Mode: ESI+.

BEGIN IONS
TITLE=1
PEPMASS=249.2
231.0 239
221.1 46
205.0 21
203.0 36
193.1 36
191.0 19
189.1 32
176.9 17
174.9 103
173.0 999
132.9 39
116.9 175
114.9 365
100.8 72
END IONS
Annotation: Ion formula probably C13H29O4+. This spectrum alone may not be enough to confirm it. Retention time: 3425 s. Collision energy 35.

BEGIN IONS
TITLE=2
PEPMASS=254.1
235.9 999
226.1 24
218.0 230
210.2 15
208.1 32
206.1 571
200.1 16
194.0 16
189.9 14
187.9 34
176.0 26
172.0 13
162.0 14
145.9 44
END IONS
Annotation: Ion formula probably C12H16NO5+. This spectrum alone may not be enough to confirm it. Retention time: 3463 s. Collision energy 35.

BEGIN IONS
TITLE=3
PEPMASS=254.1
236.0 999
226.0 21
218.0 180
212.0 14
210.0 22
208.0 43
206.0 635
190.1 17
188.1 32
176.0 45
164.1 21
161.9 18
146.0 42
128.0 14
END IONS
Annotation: Ion formula probably C12H16NO5+. This spectrum alone may not be enough to confirm it. Retention time: 3467 s. Collision energy 35.

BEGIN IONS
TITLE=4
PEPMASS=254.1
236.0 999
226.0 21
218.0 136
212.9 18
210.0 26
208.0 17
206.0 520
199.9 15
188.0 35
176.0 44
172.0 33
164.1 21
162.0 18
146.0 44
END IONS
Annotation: Ion formula probably C12H16NO5+. This spectrum alone may not be enough to confirm it. Retention time: 3488 s. Collision energy 35.

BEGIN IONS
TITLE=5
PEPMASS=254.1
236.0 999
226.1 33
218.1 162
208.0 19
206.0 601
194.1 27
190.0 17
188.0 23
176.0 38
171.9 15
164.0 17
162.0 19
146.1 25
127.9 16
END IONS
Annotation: Ion formula probably C12H16NO5+. This spectrum alone may not be enough to confirm it. Retention time: 3419 s. Collision energy 35.

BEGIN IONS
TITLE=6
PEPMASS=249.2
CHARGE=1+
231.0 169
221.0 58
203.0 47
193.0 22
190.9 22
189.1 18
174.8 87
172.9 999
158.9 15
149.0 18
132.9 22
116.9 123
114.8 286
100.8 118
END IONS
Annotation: Ion formula probably C13H29O4+. This spectrum alone may not be enough to confirm it. Retention time: 3510 s. Collision energy 35.

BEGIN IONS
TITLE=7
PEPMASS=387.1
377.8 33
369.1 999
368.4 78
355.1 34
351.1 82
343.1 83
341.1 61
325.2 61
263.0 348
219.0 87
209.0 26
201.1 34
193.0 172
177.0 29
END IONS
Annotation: Ion formula probably C20H19O8+. This spectrum alone may not be enough to confirm it. Retention time: 3370 s. Collision energy 35.

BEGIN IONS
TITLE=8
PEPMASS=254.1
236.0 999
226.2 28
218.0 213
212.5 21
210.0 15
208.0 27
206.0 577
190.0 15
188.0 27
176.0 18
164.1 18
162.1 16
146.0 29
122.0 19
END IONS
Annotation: Ion formula probably C12H16NO5+. This spectrum alone may not be enough to confirm it. Retention time: 3494 s. Collision energy 35.

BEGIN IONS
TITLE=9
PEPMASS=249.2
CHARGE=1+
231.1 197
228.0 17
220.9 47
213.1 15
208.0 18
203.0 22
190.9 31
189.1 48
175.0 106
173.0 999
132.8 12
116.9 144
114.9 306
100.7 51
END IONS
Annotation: Ion formula probably C13H29O4+. This spectrum alone may not be enough to confirm it. Retention time: 3394 s. Collision energy 35.

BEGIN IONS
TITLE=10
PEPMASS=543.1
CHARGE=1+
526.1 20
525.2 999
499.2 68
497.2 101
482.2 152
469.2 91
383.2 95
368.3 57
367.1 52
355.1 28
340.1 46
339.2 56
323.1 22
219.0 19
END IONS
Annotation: Ion formula probably C30H23O10+. This spectrum alone may not be enough to confirm it. Retention time: 3544 s. Collision energy 35.

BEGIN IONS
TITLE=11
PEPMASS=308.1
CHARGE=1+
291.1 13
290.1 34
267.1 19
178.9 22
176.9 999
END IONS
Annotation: Ion formula probably C16H22NO5+. This spectrum alone may not be enough to confirm it. Retention time: 3525 s. Collision energy 35.

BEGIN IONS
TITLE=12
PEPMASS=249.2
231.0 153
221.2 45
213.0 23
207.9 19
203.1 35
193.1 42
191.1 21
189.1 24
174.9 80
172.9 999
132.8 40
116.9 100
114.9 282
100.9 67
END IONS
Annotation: Ion formula probably C13H29O4+. This spectrum alone may not be enough to confirm it. Retention time: 3557 s. Collision energy 35.

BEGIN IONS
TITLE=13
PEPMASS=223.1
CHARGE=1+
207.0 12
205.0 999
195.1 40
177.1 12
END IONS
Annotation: Ion formula probably C12H15O4+. This spectrum alone may not be enough to confirm it. Retention time: 3562 s. Collision energy 35.

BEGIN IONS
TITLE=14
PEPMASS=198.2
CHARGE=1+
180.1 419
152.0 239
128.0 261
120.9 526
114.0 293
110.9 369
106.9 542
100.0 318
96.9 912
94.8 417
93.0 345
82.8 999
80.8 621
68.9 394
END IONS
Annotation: Ion formula probably C12H24NO+. This spectrum alone may not be enough to confirm it. Retention time: 3422 s. Collision energy 35.

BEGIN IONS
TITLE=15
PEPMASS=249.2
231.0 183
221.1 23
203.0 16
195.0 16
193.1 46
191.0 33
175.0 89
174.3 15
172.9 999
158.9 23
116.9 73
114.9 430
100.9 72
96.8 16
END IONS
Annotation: Ion formula probably C13H29O4+. This spectrum alone may not be enough to confirm it. Retention time: 3513 s. Collision energy 35.

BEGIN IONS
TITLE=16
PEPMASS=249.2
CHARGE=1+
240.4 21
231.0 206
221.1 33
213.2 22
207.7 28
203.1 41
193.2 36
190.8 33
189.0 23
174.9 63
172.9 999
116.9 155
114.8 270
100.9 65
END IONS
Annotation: Ion formula probably C13H29O4+. This spectrum alone may not be enough to confirm it. Retention time: 3421 s. Collision energy 35.

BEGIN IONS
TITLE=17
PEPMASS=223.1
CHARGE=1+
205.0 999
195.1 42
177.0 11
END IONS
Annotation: Ion formula probably C12H15O4+. This spectrum alone may not be enough to confirm it. Retention time: 3567 s. Collision energy 35.

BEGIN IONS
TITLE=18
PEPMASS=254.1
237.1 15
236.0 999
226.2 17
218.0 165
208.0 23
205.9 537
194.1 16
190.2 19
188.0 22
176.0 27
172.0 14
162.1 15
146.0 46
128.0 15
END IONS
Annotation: Ion formula probably C12H16NO5+. This spectrum alone may not be enough to confirm it. Retention time: 3518 s. Collision energy 35.

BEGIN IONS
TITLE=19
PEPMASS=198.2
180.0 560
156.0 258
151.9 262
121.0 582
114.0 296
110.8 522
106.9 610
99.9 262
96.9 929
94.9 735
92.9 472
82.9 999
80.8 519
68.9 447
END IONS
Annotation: Ion formula probably C12H24NO+. This spectrum alone may not be enough to confirm it. Retention time: 3418 s. Collision energy 35.

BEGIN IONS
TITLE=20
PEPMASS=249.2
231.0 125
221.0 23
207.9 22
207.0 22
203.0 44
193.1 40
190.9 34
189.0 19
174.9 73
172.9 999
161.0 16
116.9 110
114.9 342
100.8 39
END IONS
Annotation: Ion formula probably C13H29O4+. This spectrum alone may not be enough to confirm it. Retention time: 3455 s. Collision energy 35.

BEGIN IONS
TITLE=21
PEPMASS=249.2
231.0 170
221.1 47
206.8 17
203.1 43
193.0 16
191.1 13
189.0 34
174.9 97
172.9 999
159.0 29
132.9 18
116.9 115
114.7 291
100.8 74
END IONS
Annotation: Ion formula probably C13H29O4+. This spectrum alone may not be enough to confirm it. Retention time: 3534 s. Collision energy 35.

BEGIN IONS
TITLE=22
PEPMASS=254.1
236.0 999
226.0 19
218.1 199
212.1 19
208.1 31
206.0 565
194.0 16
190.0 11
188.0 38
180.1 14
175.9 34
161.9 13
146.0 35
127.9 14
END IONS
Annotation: Ion formula probably C12H16NO5+. This spectrum alone may not be enough to confirm it. Retention time: 3438 s. Collision energy 35.

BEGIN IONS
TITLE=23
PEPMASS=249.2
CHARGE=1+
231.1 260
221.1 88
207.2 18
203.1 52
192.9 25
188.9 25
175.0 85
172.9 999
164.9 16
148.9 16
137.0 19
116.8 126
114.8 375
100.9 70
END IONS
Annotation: Ion formula probably C13H29O4+. This spectrum alone may not be enough to confirm it. Retention time: 3480 s. Collision energy 35.

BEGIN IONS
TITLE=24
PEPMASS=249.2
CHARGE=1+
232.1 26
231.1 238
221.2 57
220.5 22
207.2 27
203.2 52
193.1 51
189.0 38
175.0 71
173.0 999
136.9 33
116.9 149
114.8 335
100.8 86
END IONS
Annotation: Ion formula probably C13H29O4+. This spectrum alone may not be enough to confirm it. Retention time: 3485 s. Collision energy 35.

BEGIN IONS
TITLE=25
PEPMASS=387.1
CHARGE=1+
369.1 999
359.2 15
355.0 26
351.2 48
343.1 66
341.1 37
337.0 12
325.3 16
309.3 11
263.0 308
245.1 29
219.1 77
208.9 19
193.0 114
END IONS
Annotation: Ion formula probably C20H19O8+. This spectrum alone may not be enough to confirm it. Retention time: 3374 s. Collision energy 35.

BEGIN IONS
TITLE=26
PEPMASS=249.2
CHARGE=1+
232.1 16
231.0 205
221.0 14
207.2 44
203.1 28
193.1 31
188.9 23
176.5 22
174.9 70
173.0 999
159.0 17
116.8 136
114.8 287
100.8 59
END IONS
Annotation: Ion formula probably C13H29O4+. This spectrum alone may not be enough to confirm it. Retention time: 3399 s. Collision energy 35.

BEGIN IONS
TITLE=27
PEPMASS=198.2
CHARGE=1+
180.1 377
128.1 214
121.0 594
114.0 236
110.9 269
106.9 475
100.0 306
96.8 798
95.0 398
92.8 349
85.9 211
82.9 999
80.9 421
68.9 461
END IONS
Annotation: Ion formula probably C12H24NO+. This spectrum alone may not be enough to confirm it. Retention time: 3388 s. Collision energy 35.

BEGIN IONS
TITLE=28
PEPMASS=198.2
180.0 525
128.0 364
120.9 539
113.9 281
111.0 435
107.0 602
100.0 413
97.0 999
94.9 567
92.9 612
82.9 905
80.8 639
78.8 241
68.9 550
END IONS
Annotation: Ion formula probably C12H24NO+. This spectrum alone may not be enough to confirm it. Retention time: 3510 s. Collision energy 35.

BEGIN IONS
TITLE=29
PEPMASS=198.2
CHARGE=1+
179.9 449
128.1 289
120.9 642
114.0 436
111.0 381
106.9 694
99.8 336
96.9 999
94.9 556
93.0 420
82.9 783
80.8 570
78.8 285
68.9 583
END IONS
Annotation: Ion formula probably C12H24NO+. This spectrum alone may not be enough to confirm it. Retention time: 3484 s. Collision energy 35.

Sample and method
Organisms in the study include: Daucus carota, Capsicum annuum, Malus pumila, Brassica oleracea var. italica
MS platform: LTQ-FT (Thermo Fisher Scientific)
Sample metadata: isolate: KDRI2022_SE62_KP004; organism: Daucus carota; tissue: root
Data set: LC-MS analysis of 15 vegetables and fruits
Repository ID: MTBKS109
